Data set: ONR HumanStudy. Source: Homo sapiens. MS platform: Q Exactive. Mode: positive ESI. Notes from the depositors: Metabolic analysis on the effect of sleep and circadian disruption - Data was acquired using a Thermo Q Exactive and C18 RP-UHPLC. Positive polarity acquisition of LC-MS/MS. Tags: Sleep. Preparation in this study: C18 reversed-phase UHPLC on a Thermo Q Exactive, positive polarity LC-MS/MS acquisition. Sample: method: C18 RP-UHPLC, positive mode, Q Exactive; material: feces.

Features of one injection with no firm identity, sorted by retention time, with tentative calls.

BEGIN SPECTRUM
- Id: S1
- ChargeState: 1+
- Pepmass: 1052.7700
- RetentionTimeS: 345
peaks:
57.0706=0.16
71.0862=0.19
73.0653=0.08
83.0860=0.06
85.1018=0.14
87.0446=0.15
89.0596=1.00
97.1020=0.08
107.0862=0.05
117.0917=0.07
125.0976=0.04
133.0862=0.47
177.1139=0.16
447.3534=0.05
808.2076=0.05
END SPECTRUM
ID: Tentatively CCCCCCCCCCCCCCCCOCCOCCOCCOCCOCCOCCOCCOCCOCCOCCOCCOCCOCCOCCOCCOCCOCCOCCO or a related isomer (C52H106O19, [M+NH4]+).
Structure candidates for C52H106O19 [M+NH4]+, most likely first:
  CCCCCCCCCCCCCCCCOCCOCCOCCOCCOCCOCCOCCOCCOCCOCCOCCOCCOCCOCCOCCOCCOCCOCCO (64%)
  other (36%)

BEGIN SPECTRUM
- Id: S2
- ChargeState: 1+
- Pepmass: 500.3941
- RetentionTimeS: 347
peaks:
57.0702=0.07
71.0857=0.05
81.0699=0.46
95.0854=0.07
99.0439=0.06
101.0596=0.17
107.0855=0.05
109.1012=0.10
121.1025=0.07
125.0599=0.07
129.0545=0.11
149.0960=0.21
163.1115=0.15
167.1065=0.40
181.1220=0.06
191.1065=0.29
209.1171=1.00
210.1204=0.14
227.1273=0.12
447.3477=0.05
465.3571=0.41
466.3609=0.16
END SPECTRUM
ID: Losses from the precursor: H2O + NH3 to 465.3571. C28H54NO6+; most likely C28H50O6 as [M+NH4]+. No structure assigned. This scan alone may not settle the call.

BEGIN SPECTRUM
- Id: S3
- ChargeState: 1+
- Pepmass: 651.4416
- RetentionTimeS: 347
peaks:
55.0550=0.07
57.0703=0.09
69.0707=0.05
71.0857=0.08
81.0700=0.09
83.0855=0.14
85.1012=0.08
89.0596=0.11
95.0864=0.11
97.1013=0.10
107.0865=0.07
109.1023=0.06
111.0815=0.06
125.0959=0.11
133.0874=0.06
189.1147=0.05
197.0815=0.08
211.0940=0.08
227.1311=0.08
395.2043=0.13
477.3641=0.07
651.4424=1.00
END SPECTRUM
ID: Main product ions: 395.2043 C19H32NaO7+, 97.1013 C7H13+, 95.0864 C7H11+, 83.0855 C6H11+, 81.0700 C6H9+, 57.0703 C4H9+. Ion formula probably C35H64NaO9+.

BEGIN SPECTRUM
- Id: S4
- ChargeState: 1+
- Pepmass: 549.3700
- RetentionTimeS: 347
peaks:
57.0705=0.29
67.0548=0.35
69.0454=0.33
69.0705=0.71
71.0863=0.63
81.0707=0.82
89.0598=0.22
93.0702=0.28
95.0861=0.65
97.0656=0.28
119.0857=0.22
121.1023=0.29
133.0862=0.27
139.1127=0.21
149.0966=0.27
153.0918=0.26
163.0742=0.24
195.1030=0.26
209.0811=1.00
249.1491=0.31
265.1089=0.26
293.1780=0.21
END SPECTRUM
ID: Low-mass fragments fit 121.1023 C9H13+, 95.0861 C7H11+, 81.0707 C6H9+, 71.0863 C5H11+, 69.0705 C5H9+, 69.0454 C3H5N2+, 67.0548 C5H7+, 57.0705 C4H9+.

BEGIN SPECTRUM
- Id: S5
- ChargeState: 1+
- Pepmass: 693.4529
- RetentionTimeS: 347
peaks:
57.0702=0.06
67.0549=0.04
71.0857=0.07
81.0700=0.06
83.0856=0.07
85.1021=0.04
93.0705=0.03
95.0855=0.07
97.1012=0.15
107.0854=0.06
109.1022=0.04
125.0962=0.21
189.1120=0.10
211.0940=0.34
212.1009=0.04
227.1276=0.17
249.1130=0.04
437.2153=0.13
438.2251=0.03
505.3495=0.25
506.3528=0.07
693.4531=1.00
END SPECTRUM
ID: Ion formula probably C37H66NaO10+.

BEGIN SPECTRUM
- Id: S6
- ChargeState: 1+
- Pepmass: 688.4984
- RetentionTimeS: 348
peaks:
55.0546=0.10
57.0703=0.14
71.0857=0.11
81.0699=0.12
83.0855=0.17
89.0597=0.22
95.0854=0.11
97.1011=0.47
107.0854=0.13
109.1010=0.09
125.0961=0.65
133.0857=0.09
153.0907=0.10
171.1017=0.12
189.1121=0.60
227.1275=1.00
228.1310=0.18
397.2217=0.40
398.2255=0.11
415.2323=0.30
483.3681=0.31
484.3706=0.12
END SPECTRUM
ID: Fragment formulas: 483.3681 C28H51O6+, 227.1275 C12H19O4+, 189.1121 C9H17O4+, 97.1011 C7H13+. Ion formula probably C37H70NO10+.

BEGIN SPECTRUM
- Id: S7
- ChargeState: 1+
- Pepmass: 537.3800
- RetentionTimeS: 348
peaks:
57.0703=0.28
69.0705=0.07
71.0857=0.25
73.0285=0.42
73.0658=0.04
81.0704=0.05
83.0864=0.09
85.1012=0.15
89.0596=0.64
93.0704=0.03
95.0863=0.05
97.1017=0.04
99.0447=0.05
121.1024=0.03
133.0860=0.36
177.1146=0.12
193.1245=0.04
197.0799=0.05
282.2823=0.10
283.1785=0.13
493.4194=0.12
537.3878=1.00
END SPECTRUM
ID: Low-mass fragments fit 89.0596 C4H9O2+, 85.1012 C6H13+, 83.0864 C6H11+, 81.0704 C6H9+, 73.0285 C3H5O2+, 71.0857 C5H11+, 69.0705 C5H9+, 57.0703 C4H9+. Commonly read as 89.0596 (polyethylene glycol unit), though other structures fit.

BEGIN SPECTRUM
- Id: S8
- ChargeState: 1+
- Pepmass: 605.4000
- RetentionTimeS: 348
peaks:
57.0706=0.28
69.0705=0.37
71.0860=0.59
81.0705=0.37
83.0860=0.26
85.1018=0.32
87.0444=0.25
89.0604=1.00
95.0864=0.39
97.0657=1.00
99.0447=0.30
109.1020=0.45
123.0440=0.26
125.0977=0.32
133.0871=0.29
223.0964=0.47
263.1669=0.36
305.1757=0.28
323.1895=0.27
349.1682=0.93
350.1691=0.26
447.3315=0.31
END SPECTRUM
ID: Low-mass fragments fit 109.1020 C8H13+, 97.0657 C6H9O+, 95.0864 C7H11+, 89.0604 C4H9O2+, 85.1018 C6H13+, 81.0705 C6H9+, 71.0860 C5H11+, 69.0705 C5H9+. Commonly read as 89.0604 (polyethylene glycol unit), though other structures fit.

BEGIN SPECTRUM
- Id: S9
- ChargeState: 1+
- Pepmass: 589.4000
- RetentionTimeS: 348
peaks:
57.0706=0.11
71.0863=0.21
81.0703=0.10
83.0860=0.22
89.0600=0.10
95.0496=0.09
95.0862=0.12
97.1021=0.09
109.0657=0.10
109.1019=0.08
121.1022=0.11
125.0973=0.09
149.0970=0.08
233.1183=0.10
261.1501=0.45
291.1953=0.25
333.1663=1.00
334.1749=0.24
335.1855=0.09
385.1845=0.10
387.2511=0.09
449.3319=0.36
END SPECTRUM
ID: Low-mass fragments fit 121.1022 C9H13+, 109.0657 C7H9O+, 95.0862 C7H11+, 89.0600 C4H9O2+, 83.0860 C6H11+, 81.0703 C6H9+, 71.0863 C5H11+, 57.0706 C4H9+.

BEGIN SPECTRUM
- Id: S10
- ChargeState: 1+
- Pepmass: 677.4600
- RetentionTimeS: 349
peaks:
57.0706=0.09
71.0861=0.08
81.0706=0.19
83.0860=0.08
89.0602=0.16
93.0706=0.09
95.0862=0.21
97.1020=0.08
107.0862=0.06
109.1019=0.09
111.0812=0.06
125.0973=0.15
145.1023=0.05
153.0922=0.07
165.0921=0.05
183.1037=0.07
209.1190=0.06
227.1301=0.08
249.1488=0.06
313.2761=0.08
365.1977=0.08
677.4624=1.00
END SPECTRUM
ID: Ion formula probably C34H70KO10+. Another ion of the same compound would help confirm this.

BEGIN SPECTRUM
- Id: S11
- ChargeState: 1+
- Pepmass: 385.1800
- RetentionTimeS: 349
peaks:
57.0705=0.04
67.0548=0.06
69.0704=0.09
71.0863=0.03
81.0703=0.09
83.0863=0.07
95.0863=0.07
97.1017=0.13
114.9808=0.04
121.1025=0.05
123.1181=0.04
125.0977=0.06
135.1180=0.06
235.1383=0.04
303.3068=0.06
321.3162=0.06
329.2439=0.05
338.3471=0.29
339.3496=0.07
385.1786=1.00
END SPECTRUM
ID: Low-mass fragments fit 135.1180 C10H15+, 97.1017 C7H13+, 95.0863 C7H11+, 83.0863 C6H11+, 81.0703 C6H9+, 69.0704 C5H9+, 67.0548 C5H7+, 57.0705 C4H9+.

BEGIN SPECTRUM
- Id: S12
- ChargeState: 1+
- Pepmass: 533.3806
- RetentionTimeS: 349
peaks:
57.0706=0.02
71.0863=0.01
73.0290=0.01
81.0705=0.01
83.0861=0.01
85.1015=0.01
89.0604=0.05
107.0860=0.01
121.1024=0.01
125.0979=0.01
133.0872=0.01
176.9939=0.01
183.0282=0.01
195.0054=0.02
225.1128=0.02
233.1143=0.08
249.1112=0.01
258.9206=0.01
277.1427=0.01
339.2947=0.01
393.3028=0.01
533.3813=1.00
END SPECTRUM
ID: C30H54NaO6+; most likely C30H54O6 as [M+Na]+. No structure assigned. Another ion of the same compound would help confirm this.

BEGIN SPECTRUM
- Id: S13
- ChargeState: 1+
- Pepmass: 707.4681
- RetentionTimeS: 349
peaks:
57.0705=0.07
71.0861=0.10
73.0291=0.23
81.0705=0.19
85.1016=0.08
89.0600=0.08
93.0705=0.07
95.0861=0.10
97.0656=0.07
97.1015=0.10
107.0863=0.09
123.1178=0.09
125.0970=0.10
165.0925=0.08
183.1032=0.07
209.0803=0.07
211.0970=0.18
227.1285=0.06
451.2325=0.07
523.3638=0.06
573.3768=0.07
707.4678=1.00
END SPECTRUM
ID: Low-mass fragments fit 123.1178 C9H15+, 107.0863 C8H11+, 97.1015 C7H13+, 95.0861 C7H11+, 89.0600 C4H9O2+, 81.0705 C6H9+, 73.0291 C3H5O2+, 71.0861 C5H11+. Commonly read as 89.0600 (polyethylene glycol unit), though other structures fit.

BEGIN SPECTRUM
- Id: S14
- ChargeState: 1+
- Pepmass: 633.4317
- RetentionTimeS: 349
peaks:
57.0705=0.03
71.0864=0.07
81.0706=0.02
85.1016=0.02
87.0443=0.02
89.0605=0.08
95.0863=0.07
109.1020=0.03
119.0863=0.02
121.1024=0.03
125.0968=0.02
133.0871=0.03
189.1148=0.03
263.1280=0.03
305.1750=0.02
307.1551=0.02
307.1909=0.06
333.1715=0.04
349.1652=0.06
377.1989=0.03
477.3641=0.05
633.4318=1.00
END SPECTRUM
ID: Ion formula probably C35H62NaO8+. Another ion of the same compound would help confirm this.

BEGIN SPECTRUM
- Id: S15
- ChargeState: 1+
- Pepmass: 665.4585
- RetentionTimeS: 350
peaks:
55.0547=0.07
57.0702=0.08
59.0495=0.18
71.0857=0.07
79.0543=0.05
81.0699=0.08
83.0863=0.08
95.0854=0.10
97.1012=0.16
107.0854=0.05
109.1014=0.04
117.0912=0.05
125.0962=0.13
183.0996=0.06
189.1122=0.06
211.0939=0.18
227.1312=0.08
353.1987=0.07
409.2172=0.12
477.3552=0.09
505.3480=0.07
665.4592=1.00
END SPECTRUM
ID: Fragment formulas: 409.2172 C20H34NaO7+, 211.0939 C9H16NaO4+, 97.1012 C7H13+, 95.0854 C7H11+, 59.0495 C3H7O+, 57.0702 C4H9+. Ion formula probably C36H66NaO9+.

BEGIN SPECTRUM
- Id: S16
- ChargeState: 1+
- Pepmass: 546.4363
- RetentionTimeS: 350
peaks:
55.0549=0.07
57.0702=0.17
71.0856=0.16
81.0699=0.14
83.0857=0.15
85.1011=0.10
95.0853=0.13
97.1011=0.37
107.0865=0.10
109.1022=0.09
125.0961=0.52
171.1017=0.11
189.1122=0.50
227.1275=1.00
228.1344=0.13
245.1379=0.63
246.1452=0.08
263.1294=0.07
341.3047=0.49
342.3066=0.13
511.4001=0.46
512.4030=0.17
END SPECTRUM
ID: Losses from the precursor: H2O + NH3 to 511.4001. Fragment formulas: 341.3047 C21H41O3+, 245.1379 C12H21O5+, 227.1275 C12H19O4+, 189.1122 C9H17O4+. C30H60NO7+; most likely C30H56O7 as [M+NH4]+. No structure assigned.

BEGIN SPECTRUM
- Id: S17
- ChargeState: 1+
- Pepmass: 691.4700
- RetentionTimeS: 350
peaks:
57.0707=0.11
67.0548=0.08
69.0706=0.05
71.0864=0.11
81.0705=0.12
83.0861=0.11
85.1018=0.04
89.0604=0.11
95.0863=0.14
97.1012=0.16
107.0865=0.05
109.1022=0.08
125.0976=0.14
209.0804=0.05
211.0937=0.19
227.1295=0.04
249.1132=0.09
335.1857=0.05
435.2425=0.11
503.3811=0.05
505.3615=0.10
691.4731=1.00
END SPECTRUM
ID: Ion formula probably C38H68NaO9+.

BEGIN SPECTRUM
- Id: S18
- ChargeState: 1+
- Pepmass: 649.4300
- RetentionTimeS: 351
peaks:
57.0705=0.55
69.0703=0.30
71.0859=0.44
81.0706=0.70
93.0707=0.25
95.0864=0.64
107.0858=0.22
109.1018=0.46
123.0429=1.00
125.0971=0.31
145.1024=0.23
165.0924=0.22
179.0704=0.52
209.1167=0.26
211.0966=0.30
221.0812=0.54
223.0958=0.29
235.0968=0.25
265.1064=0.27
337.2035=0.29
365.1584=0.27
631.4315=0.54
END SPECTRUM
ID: Ion formula probably C37H61O9+.

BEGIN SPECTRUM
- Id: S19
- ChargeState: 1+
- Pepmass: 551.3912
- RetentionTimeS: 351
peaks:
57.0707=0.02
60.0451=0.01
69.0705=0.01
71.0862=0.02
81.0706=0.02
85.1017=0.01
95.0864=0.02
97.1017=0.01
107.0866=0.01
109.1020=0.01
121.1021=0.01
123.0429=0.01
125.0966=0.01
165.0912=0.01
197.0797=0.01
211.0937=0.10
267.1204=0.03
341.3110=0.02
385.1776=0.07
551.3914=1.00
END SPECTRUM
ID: Ion formula probably C30H56NaO7+.

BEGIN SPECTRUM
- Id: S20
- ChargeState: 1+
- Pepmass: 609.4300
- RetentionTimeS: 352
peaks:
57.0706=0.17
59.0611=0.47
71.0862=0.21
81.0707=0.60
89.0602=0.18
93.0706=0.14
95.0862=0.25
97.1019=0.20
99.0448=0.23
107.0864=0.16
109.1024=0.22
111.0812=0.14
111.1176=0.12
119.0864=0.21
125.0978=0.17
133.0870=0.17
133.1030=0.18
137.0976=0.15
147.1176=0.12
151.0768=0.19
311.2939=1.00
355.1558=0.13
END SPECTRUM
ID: Low-mass fragments fit 119.0864 C9H11+, 109.1024 C8H13+, 99.0448 C5H7O2+, 97.1019 C7H13+, 95.0862 C7H11+, 81.0707 C6H9+, 71.0862 C5H11+, 59.0611 C2H7N2+.

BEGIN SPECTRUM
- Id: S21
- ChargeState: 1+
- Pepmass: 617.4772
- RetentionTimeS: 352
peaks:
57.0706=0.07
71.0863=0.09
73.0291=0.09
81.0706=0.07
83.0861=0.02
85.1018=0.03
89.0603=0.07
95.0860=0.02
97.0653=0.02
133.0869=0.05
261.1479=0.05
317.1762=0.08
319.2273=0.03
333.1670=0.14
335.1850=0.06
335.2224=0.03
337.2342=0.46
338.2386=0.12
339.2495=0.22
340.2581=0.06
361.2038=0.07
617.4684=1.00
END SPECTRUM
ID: Low-mass fragments fit 97.0653 C6H9O+, 95.0860 C7H11+, 89.0603 C4H9O2+, 85.1018 C6H13+, 81.0706 C6H9+, 73.0291 C3H5O2+, 71.0863 C5H11+, 57.0706 C4H9+. Commonly read as 89.0603 (polyethylene glycol unit), though other structures fit.

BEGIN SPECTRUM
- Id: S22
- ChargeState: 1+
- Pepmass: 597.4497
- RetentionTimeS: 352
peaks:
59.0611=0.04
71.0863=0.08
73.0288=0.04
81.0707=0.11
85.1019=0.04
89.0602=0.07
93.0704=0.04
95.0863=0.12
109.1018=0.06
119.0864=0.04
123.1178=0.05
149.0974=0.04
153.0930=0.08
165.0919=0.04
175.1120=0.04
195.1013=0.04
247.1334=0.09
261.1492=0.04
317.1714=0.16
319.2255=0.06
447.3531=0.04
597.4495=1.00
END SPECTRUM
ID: Low-mass fragments fit 123.1178 C9H15+, 109.1018 C8H13+, 95.0863 C7H11+, 93.0704 C7H9+, 89.0602 C4H9O2+, 81.0707 C6H9+, 71.0863 C5H11+, 59.0611 C2H7N2+. Commonly read as 89.0602 (polyethylene glycol unit), though other structures fit.
